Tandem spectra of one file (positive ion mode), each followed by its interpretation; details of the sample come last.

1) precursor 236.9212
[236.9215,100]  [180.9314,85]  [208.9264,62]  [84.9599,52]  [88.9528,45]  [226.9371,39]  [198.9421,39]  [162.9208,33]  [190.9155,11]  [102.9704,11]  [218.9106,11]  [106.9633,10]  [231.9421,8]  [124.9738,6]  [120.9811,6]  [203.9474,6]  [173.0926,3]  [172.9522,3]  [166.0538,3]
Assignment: Reads as inorganic or metal-containing ion. RT = 0.2 min

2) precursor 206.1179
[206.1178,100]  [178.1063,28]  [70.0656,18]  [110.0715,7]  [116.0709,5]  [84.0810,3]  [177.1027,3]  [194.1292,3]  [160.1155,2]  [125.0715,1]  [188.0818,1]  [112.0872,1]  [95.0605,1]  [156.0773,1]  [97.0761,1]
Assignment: Assigned ions: 116.0709 C5H10NO2+, 84.0810 C5H10N+, 70.0656 C4H8N+. Ion formula probably C12H16NO2+. RT = 0.4 min

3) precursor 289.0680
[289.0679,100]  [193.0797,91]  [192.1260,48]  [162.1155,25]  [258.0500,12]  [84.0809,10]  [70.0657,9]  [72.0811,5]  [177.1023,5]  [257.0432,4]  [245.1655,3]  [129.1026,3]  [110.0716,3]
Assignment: Ranked ion formulas (unconfirmed): C11H17N2O3S2+ (85% of fragment height). Top candidate: [M+H]+ of C11H16N2O3S2. Small ions: 84.0809 C5H10N+, 72.0811 C4H10N+, 70.0657 C4H8N+. RT = 0.6 min

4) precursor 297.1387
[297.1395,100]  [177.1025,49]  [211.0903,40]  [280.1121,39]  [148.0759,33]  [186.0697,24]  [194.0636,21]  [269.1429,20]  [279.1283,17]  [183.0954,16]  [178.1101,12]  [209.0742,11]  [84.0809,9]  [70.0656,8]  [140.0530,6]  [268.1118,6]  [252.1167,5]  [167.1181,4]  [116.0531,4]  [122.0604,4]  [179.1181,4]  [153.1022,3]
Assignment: Ranked ion formulas (unconfirmed): C13H21N4O2S+ (100% of fragment height). Top candidate: [M+H]+ of C13H20N4O2S. Precursor loses NH3 to 280.1121, H2O to 279.1283, CO to 269.1429. Small ions: 167.1181 C9H15N2O+, 84.0809 C5H10N+, 70.0656 C4H8N+. RT = 0.7 min

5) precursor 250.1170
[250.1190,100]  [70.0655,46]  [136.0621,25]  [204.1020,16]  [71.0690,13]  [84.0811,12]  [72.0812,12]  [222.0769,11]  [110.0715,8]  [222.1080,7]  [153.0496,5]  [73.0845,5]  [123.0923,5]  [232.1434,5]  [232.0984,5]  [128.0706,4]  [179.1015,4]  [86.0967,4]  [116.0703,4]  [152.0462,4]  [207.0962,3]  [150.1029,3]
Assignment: Small ions: 84.0811 C5H10N+, 72.0812 C4H10N+, 70.0655 C4H8N+. RT = 0.7 min

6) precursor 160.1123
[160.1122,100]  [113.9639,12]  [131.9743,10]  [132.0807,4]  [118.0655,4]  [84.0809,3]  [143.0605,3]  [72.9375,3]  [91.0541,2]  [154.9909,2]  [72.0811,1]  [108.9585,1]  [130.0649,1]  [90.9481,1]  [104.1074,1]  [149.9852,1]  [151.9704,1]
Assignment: Ion formula probably C11H14N+. This spectrum alone may not be enough to confirm it. RT = 1.0 min

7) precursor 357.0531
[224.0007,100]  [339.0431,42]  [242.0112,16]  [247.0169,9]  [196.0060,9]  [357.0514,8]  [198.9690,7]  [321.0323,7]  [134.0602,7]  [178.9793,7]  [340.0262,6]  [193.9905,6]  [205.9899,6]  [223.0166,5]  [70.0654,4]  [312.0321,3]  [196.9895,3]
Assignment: Precursor loses H2O to 339.0431. RT = 1.1 min

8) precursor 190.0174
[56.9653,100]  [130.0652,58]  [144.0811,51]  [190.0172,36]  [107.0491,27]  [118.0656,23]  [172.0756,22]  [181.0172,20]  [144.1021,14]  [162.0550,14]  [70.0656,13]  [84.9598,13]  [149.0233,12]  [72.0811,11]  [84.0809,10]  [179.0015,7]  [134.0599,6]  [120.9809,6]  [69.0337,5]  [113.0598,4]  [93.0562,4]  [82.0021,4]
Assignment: Small ions: 70.0656 C4H8N+, 69.0337 C4H5O+. RT = 1.1 min

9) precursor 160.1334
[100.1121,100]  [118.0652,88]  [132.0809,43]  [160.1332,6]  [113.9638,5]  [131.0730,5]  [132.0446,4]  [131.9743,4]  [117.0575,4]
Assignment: Composition C8H18NO2+; not identified further. RT = 1.7 min

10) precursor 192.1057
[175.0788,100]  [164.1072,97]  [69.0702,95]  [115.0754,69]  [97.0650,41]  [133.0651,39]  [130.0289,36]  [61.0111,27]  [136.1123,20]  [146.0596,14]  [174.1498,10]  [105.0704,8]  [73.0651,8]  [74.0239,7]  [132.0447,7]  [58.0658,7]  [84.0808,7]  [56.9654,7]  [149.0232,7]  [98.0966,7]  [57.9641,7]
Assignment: Precursor loses NH3 to 175.0788. Small ions: 115.0754 C6H11O2+, 73.0651 C4H9O+, 69.0702 C5H9+. RT = 1.8 min

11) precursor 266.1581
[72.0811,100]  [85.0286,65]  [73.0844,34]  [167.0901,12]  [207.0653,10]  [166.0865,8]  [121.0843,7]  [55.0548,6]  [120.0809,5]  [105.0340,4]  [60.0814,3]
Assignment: Tentatively Valylphenylalanine, CC(C)C(N)C(=O)NC(Cc1ccccc1)C(=O)O or a related isomer (C14H20N2O3, [M+H]+). Class: Carboxylic acids and derivatives. What was isolated is the M+1 isotope of that ion. RT = 2.0 min

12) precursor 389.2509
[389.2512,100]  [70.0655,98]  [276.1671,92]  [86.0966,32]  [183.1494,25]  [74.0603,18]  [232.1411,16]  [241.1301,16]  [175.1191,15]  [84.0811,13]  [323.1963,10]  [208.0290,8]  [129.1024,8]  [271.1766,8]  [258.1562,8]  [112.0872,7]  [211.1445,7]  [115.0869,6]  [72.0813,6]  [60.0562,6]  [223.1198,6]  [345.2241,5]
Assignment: Tentatively threonylisoleucylarginine, CCC(C)C(NC(=O)C(N)C(C)O)C(=O)NC(CCCN=C(N)N)C(=O)O or a related isomer (C16H32N6O5, [M+H]+). RT = 2.1 min

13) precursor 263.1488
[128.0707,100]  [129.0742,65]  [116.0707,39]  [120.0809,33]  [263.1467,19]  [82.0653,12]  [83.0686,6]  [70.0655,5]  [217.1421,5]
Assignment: Small ions: 128.0707 C6H10NO2+, 120.0809 C8H10N+, 116.0707 C5H10NO2+. RT = 2.1 min

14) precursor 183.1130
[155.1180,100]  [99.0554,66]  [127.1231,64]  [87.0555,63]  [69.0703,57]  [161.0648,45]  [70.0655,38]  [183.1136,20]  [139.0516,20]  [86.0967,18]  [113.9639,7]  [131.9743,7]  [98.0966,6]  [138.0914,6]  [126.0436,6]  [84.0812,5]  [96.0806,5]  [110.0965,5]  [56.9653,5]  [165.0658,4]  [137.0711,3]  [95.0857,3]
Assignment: Ion formula probably C9H15N2O2+. RT = 2.2 min.
Candidates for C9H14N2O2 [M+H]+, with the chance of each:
8% Cyclo-(dehydroAla-Ile), C=C1NC(=O)C(C(C)CC)NC1=O
5% Cyclo(dehydroala-Leu), C=C1NC(=O)C(CC(C)C)NC1=O
87% not listed

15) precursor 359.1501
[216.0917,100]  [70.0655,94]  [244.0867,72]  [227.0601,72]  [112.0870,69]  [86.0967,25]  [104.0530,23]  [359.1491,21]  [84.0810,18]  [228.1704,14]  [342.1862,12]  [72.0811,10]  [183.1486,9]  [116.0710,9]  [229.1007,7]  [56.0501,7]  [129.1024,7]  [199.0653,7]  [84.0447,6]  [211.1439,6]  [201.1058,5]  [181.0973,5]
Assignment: Small ions: 112.0870 C5H10N3+, 86.0967 C5H12N+, 70.0655 C4H8N+. RT = 2.2 min

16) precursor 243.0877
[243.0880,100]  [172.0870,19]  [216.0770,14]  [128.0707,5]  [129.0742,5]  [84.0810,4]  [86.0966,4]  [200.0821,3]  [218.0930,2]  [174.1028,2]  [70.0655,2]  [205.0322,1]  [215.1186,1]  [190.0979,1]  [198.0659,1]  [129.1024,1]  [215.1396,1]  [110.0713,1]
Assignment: [M+H]+ of C12H10N4O2, probably lumichrome, Cc1cc2nc3[nH]c(=O)[nH]c(=O)c3nc2cc1C. Class: Pteridines and derivatives. RT = 2.5 min.
Candidates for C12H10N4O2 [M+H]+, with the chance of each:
90% lumichrome, Cc1cc2nc3[nH]c(=O)[nH]c(=O)c3nc2cc1C
10% not listed

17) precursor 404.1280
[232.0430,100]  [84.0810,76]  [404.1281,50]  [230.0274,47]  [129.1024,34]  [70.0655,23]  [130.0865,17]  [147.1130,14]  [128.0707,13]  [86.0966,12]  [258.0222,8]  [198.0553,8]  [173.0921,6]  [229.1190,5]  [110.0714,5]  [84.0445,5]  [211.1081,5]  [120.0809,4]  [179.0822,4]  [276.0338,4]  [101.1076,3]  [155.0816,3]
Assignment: Ranked ion formulas (unconfirmed): C19H22N3O5S+ (97% of fragment height). Top candidate: [M+H]+ of C19H21N3O5S. Small ions: 129.1024 C6H13N2O+, 84.0810 C5H10N+, 70.0655 C4H8N+. RT = 2.9 min

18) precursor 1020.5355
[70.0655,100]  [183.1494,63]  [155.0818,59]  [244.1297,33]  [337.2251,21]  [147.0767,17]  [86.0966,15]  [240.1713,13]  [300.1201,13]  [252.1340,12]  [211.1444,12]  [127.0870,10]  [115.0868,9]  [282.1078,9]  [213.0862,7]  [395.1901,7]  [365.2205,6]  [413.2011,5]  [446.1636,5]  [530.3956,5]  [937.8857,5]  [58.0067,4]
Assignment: Small ions: 155.0818 C7H11N2O2+, 147.0767 C5H11N2O3+, 70.0655 C4H8N+. RT = 3.0 min

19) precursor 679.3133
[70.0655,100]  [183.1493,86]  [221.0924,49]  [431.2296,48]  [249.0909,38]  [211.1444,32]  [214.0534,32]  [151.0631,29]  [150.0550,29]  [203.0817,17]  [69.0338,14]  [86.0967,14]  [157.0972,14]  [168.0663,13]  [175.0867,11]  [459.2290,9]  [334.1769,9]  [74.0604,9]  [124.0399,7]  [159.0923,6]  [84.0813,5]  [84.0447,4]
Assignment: Main product ions: 221.0924 C11H13N2O3+, 214.0534 C9H12NO3S+, 211.1444 C11H19N2O2+, 183.1493 C10H19N2O+, 150.0550 C8H8NO2+, 70.0655 C4H8N+. C31H47N6O9S+; most likely C31H46N6O9S as [M+H]+. No structure assigned. RT = 3.1 min

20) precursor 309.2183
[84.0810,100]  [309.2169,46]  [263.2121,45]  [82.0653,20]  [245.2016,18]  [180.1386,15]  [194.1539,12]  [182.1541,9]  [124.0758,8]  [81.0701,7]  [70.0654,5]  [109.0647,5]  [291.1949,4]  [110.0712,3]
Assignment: Ranked ion formulas (unconfirmed): C17H29N2O3+ (91% of fragment height). Top candidate: [M+H]+ of C17H28N2O3. Assuming C17H29N2O3+: fragment formulas: 263.2121 C16H27N2O+, 245.2016 C16H25N2+, 194.1539 C12H20NO+, 180.1386 C11H18NO+, 84.0810 C5H10N+, 82.0653 C5H8N+. Precursor loses CH2O2 to 263.2121, CH2O2 + H2O to 245.2016. RT = 3.5 min

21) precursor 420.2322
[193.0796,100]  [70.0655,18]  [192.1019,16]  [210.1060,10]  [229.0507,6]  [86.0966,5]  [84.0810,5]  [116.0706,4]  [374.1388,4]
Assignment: Ranked ion formulas (unconfirmed): C22H34N3O3S+ (83% of fragment height). Small ions: 86.0966 C5H12N+, 70.0655 C4H8N+. RT = 3.7 min

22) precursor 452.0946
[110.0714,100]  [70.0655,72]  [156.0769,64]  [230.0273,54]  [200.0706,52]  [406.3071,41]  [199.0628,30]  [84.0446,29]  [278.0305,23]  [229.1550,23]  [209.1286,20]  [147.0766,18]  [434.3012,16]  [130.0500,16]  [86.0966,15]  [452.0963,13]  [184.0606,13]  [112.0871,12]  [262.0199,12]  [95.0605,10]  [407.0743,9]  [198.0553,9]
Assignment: Ranked ion formulas (unconfirmed): C19H22N3O6S2+ (90% of fragment height). Top candidate: [M+H]+ of C19H21N3O6S2. Assuming C19H22N3O6S2+: assigned ions: 110.0714 C5H8N3+, 70.0655 C4H8N+. RT = 4.1 min

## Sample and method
Organism listed for the study: Bacteria
Mass spectrometer: Q Exactive
Treatment: iron added
Strain: JB182
Dataset: Cheese culture extracts 20190516
Tags: cheese, bacteria, siderophore
